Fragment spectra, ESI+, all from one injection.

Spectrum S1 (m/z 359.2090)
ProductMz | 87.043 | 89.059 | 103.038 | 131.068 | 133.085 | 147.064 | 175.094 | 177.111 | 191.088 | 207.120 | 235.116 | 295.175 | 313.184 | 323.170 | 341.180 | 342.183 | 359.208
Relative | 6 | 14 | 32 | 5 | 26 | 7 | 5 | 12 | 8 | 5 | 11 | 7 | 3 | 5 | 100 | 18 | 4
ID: Likely magnesium adduct ion: MgC17H35O4S+. RT 2.5 min.

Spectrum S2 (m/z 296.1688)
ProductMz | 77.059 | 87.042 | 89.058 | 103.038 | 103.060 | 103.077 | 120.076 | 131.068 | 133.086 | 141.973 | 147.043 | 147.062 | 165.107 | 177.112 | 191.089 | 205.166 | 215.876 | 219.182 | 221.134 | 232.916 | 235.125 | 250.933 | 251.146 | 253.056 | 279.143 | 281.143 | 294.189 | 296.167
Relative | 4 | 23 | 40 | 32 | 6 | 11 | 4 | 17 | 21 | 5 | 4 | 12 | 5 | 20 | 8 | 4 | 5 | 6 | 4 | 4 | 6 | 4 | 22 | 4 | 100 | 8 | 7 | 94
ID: Losses from the precursor: NH3 to 279.143, CH3NO to 251.146. By mass alone: 103.038 C4H7O3+. Formula: undetermined. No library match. RT 2.6 min.

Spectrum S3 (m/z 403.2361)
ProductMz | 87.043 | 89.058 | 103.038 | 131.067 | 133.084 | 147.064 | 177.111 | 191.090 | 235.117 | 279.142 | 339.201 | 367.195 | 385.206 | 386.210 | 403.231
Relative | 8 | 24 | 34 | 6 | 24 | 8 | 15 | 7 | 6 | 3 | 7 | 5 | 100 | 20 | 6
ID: Likely magnesium adduct ion: MgC14H36N4O6Na+. RT 2.6 min.

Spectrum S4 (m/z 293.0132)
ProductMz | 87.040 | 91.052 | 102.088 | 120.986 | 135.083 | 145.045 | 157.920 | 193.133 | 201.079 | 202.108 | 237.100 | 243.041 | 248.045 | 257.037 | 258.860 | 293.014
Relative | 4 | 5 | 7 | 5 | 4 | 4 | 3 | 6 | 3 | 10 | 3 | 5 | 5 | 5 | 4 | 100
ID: Composition C9H10N4NaO2S2+; not identified further. Another ion of the same compound would help confirm this. RT 2.6 min.

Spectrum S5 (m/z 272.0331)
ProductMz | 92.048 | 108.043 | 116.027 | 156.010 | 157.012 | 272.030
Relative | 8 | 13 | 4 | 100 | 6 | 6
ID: Tentatively sulfamethizole, Cc1nnc(NS(=O)(=O)c2ccc(N)cc2)s1 (C9H10N4O2S2, [M+H]+). The selected precursor is its M+1 isotope peak. RT 2.7 min.

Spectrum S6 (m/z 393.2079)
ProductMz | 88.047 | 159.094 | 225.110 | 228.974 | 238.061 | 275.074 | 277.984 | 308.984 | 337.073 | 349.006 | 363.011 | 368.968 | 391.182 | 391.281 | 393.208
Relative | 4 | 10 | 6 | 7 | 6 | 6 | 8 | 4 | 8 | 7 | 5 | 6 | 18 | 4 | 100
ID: Ion formula probably C16H34NaO9+. Another ion of the same compound would help confirm this. RT 2.7 min.

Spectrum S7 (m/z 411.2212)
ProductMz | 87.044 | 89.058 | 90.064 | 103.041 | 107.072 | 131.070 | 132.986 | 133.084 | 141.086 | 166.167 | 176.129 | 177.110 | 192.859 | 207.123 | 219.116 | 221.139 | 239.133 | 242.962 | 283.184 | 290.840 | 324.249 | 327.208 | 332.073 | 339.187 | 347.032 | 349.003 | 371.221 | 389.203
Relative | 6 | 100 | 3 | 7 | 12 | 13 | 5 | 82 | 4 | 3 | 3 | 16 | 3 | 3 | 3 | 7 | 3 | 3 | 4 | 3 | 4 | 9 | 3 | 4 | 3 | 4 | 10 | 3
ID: Ion formula probably C18H35O10+. This scan alone may not settle the call. RT 2.7 min.

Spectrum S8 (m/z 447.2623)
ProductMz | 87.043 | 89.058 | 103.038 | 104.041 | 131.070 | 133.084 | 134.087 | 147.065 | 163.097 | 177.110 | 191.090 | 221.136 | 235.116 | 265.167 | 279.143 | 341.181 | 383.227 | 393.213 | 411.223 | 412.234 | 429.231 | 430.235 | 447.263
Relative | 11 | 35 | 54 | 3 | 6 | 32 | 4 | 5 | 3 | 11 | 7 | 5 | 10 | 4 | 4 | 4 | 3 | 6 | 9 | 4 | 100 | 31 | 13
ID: By mass alone: 87.043 C4H7O2+. Ranked ion formulas (unconfirmed): C20H39N4O5S+ (score 0.28, explains 90%). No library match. RT 2.7 min.

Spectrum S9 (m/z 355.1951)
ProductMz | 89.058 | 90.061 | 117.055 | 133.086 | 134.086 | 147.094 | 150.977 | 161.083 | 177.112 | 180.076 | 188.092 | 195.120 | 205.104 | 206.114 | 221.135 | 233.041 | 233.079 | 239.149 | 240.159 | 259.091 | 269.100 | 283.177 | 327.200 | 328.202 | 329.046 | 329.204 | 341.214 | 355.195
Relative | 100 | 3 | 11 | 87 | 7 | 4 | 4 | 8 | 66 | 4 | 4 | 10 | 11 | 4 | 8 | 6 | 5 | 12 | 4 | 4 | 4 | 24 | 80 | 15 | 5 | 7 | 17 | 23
ion | - | - | C5H9O3+ | - | - | - | - | - | - | - | - | - | - | - | - | - | - | C10H23O6+ | - | - | - | - | C14H31O8+ (loss of CO) | - | - | - | - | precursor
ID: Ion formula probably C15H31O9+. This scan alone may not settle the call. RT 2.8 min.
Structure candidates for C15H30O9 [M+H]+, most likely first: O=C(O)CCOCCOCCOCCOCCOCCOCCO 0.24; COC(=O)COCCOCCOCCOCCOCCOCCO 0.07; something else 0.69

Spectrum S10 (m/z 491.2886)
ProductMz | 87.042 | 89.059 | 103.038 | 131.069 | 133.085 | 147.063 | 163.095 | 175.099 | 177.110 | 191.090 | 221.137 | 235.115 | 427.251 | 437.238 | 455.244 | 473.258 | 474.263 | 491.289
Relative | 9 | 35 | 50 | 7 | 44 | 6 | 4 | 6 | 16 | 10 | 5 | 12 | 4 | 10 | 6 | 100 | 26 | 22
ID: Ion formula probably C28H44O5P+. The call may need more than this one scan. RT 2.8 min.

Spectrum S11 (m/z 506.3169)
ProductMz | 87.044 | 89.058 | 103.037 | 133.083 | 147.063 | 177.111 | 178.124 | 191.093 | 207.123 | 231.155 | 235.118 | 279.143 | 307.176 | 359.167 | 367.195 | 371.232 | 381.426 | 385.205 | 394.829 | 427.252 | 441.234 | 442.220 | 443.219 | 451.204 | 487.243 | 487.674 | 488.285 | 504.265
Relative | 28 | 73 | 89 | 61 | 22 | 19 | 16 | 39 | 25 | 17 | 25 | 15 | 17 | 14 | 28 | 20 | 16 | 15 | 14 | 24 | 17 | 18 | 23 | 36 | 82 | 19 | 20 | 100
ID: Ion formula probably C21H48NO12+. This scan alone may not settle the call. Some main peaks are unassigned, so the spectrum may be mixed. RT 2.9 min.

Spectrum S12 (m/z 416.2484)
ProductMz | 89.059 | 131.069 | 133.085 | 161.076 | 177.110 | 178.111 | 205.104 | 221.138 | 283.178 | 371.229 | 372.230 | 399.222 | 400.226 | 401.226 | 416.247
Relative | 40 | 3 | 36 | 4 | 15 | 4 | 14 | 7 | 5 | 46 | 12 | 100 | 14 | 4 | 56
ion | C4H9O2+ | - | - | - | - | - | - | C10H21O5+ | - | C16H35O9+ (loss of CH3NO) | - | C17H35O10+ (loss of NH3) | - | - | precursor
ID: Ion formula probably C17H38NO10+. Another ion of the same compound would help confirm this. RT 2.9 min.

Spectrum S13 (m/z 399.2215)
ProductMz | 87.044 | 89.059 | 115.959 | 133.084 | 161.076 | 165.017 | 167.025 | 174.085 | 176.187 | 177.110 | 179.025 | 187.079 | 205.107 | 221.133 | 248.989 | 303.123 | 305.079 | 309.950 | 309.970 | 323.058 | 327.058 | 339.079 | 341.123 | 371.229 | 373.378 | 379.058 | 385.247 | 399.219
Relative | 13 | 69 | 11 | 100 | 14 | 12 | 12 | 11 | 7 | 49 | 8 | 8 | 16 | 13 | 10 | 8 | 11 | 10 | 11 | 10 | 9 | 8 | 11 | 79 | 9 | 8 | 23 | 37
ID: Ion formula probably C17H35O10+. RT 2.9 min.

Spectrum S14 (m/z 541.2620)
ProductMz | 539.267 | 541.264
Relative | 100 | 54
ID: Ion formula probably C22H46KO12+. This scan alone may not settle the call. Some main peaks are unassigned, so the spectrum may be mixed. RT 2.9 min.

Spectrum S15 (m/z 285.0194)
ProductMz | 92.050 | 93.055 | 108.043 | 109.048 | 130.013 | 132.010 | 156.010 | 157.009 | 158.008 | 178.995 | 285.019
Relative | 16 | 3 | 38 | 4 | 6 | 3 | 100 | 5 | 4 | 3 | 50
ion | C6H6N+ | - | C4H4N4+• | - | - | - | C4H4N4OS+• | - | - | - | precursor
ID: Likely Sulfachloropyridazine, Nc1ccc(S(=O)(=O)Nc2ccc(Cl)nn2)cc1 or a close isomer (C10H9ClN4O2S, [M+H]+). This scan alone may not settle the call. RT 2.9 min.
Structure candidates for C10H9ClN4O2S [M+H]+, most likely first: Sulfaclozine, Nc1ccc(S(=O)(=O)Nc2cncc(Cl)n2)cc1 0.30; Sulfachloropyridazine, Nc1ccc(S(=O)(=O)Nc2ccc(Cl)nn2)cc1 0.21; sulfachlorpyrazine, Nc1ccc(S(=O)(=O)Nc2cnc(Cl)cn2)cc1 0.03; something else 0.46

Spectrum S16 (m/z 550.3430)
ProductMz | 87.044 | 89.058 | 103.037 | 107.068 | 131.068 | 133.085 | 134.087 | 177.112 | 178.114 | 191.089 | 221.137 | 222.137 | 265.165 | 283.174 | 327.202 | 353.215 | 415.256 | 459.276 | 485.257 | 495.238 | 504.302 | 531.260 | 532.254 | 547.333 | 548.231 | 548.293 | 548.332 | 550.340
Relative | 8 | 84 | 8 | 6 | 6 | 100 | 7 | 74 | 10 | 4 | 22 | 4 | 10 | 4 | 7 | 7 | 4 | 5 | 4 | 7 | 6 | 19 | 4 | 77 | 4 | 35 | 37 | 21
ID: C23H52NO13+; most likely C23H48O13 as [M+NH4]+. No structure assigned. RT 3.0 min.

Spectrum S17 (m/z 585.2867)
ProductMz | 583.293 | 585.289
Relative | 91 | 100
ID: Ion formula probably C24H50KO13+. This scan alone may not settle the call. RT 3.0 min.

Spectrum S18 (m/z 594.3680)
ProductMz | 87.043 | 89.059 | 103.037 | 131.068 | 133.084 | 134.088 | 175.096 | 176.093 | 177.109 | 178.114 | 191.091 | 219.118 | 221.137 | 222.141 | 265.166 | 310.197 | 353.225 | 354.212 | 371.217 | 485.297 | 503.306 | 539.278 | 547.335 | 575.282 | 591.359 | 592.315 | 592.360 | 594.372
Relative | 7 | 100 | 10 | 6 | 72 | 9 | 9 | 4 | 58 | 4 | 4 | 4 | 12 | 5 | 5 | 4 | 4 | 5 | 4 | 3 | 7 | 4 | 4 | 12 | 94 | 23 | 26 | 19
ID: Ion formula probably C25H56NO14+. This scan alone may not settle the call. Some main peaks are unassigned, so the spectrum may be mixed. RT 3.0 min.

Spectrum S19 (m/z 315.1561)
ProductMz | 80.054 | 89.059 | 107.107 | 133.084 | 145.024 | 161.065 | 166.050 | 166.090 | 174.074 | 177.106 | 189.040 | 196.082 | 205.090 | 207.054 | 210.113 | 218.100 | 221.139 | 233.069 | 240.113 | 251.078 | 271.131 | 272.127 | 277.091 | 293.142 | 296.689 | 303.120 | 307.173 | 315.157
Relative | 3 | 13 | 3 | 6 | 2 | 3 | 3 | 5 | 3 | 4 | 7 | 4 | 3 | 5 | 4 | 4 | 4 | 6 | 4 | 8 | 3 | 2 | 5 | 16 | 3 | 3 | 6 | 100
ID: By mass alone: 89.059 C4H9O2+. Commonly read as 89.059 (polyethylene glycol unit), though other structures fit. Formula: undetermined. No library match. RT 3.0 min.

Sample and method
Organism or sample type: Homo sapiens
Acquired on: maXis
Preparation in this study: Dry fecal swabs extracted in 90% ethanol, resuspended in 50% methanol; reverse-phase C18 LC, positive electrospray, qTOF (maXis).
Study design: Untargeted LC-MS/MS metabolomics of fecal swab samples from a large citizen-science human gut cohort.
Material: feces
Extract: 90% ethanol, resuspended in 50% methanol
Clinical group: unhealthy (not otherwise specified)
Project: AmericanGut3K dataset
Tags: Fecal
MassIVE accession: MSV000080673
